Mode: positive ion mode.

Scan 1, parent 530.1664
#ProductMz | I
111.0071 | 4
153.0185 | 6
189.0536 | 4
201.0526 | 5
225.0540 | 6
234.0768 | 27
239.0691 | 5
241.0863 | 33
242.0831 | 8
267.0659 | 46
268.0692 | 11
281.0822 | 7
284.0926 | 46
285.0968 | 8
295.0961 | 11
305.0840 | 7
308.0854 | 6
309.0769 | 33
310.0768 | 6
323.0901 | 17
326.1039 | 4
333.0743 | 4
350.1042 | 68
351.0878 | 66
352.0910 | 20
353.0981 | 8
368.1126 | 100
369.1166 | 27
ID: Ion formula probably C26H28NO11+. RT 2.7 min.
Peak formulas, by exact mass: 368.1126 C17H20O9+•; 351.0878 C20H15O6+; 350.1042 C20H16NO5+; 326.1039 C18H16NO5+; 310.0768 C10H16NO10+; 309.0769 C18H13O5+; 284.0926 C16H14NO4+; 281.0822 C17H13O4+; 267.0659 C16H11O4+; 242.0831 C14H12NO3+; 241.0863 C15H13O3+; 234.0768 C12H12NO4+; 153.0185 C7H5O4+

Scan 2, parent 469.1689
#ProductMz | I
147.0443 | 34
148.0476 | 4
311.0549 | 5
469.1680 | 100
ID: Ion C20H30NaO11+, likely [M+Na]+ of C20H30O11; structure open. Likely class: Organooxygen compounds. Another ion of the same compound would help confirm this. RT 3.1 min.
Peak formulas, by exact mass: 469.1680 C20H30NaO11+ precursor; 147.0443 C9H7O2+

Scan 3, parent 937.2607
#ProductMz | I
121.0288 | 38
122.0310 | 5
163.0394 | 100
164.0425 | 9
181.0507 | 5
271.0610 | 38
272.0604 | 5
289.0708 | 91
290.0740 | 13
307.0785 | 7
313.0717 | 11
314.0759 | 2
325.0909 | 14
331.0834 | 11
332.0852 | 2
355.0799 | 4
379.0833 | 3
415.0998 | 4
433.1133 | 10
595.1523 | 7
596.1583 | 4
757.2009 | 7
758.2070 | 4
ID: Tentatively O=C(C=Cc1ccc(O)c(O)c1)OCC1OC(OC2C(OC3=Cc4c(cc(O)cc4OC4OC(CO)C(O)C(O)C4O)OC3c3ccc(O)c(O)c3)OC(CO)C(O)C2O)C(O)C(O)C1O or a related isomer (C42H48O24, [M+H]+). RT 3.5 min.
Structure candidates for C42H48O24 [M+H]+, most likely first: O=C(C=Cc1ccc(O)c(O)c1)OCC1OC(OC2=C(c3ccc(O)c(O)c3)OC3C=C(O)C=C(OC4OC(CO)C(O)C(O)C4O)C3=C2)C(OC2OC(CO)C(O)C(O)C2O)C(O)C1O, p=0.30; O=C(C=Cc1ccc(O)c(OC2OC(CO)C(O)C(O)C2O)c1)OCC1OC(OC2=Cc3c(cc(O)cc3OC3OC(CO)C(O)C(O)C3O)OC2c2ccc(O)c(O)c2)C(O)C(O)C1O, p=0.06; O=C(C=Cc1ccc(O)c(O)c1)OCC1OC(OC2C(OC3=Cc4c(cc(O)cc4OC4OC(CO)C(O)C(O)C4O)OC3c3ccc(O)c(O)c3)OC(CO)C(O)C2O)C(O)C(O)C1O, p=0.05; none of these, p=0.59
Peak formulas, by exact mass: 757.2009 C36H37O18+; 595.1523 C23H31O18+; 433.1133 C21H21O10+; 415.0998 C28H15O4+; 331.0834 C17H15O7+; 313.0717 C17H13O6+; 289.0708 C15H13O6+; 271.0610 C15H11O5+; 181.0507 C9H9O4+; 163.0394 C9H7O3+; 121.0288 C7H5O2+

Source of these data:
Source given for the study: food metagenome
MS platform: maXis
Material: food
Method: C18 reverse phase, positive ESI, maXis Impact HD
Extract: ethanol-water
Title: GFOP - Food - Plate1-26;28
